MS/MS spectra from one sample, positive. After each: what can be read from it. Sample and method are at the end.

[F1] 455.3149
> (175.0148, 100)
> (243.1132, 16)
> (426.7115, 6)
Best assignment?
Tentatively 2-O-(8-methylnonyl) 1-O-nonyl benzene-1,2-dicarboxylate, CCCCCCCCCOC(=O)c1ccccc1C(=O)OCCCCCCCC(C)C or a related isomer (C27H44O4, [M+Na]+). Likely class: Benzene and substituted derivatives. This ion alone may not settle the call. Observed at 9.9 min.

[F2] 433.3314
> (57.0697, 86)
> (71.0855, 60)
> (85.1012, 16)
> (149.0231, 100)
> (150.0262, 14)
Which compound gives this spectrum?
C27H45O4+; most likely C27H44O4 as [M+H]+. No structure assigned. Likely class: Benzene and substituted derivatives. Observed at 9.9 min.
Possible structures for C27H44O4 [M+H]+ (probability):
- 14% CC(C)CCCCCCCOC(=O)c1ccccc1C(=O)OCCCCCCC(C)C
- 9% 2-O-decyl 1-O-nonyl benzene-1,2-dicarboxylate, CCCCCCCCCCOC(=O)c1ccccc1C(=O)OCCCCCCCCC
- 77% none of these
Fragment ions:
- 57.0697 = C4H9+
- 71.0855 = C5H11+
- 85.1012 = C6H13+
- 149.0231 = C8H5O3+

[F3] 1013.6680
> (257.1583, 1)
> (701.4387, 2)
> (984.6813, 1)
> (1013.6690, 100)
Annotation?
Tentative composition C57H98KO12+. Observed at 10.1 min.
Fragment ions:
- 701.4387 = C39H66KO8+
- 1013.6690 = C57H98KO12+ (precursor)

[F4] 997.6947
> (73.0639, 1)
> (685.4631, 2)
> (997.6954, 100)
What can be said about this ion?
Tentative composition C57H98NaO12+. Observed at 10.2 min.
Fragment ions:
- 73.0639 = C4H9O+
- 997.6954 = C57H98NaO12+ (precursor)

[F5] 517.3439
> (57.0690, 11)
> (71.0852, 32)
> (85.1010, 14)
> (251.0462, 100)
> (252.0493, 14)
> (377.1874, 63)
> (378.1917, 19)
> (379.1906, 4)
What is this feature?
Low-mass fragments fit 85.1010 C6H13+, 71.0852 C5H11+, 57.0690 C4H9+. Candidate ion formulas, none certain: C33H45N2O3+ (83% of fragment height). Observed at 10.2 min.

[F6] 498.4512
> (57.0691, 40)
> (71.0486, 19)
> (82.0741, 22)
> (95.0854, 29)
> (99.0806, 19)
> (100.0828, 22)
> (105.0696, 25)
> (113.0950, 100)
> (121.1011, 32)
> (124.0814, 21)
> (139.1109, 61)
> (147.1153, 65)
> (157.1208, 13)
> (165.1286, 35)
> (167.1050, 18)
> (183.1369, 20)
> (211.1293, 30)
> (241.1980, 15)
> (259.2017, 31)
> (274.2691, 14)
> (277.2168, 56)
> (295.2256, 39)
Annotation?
Tentative composition C30H60NO4+. Observed at 10.3 min.

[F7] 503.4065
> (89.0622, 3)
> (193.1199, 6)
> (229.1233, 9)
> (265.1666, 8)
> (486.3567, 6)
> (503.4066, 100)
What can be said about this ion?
Tentative composition C30H56NaO4+. This ion alone may not settle the call. Observed at 10.3 min.

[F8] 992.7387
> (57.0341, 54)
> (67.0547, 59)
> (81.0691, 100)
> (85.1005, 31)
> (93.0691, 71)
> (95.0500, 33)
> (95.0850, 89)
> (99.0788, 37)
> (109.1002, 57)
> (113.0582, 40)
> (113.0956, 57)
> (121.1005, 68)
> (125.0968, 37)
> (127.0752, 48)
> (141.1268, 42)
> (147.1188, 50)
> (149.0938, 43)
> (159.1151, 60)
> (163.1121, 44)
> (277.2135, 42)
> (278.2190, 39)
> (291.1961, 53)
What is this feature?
Tentative composition C57H102NO12+. Observed at 10.4 min.
Fragment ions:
- 57.0341 = C3H5O+
- 67.0547 = C5H7+
- 81.0691 = C6H9+
- 85.1005 = C6H13+
- 93.0691 = C7H9+
- 95.0500 = C6H7O+
- 95.0850 = C7H11+
- 109.1002 = C8H13+
- 113.0956 = C7H13O+
- 121.1005 = C9H13+
- 125.0968 = C8H13O+
- 127.0752 = C7H11O2+
- 141.1268 = C9H17O+
- 163.1121 = C11H15O+
- 291.1961 = C18H27O3+

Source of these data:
Organism or sample type: Tunicata
Instrument: 6545 Q-TOF LC/MS
Preparation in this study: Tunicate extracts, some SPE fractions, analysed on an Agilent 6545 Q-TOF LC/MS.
Method: Agilent 6545 Q-TOF LC/MS
Material: tunicate
Dataset: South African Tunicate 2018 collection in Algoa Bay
Tags: tunicate, Didemnum, lissoclinum, Proteobacteria, Natural Product, South African
Accession: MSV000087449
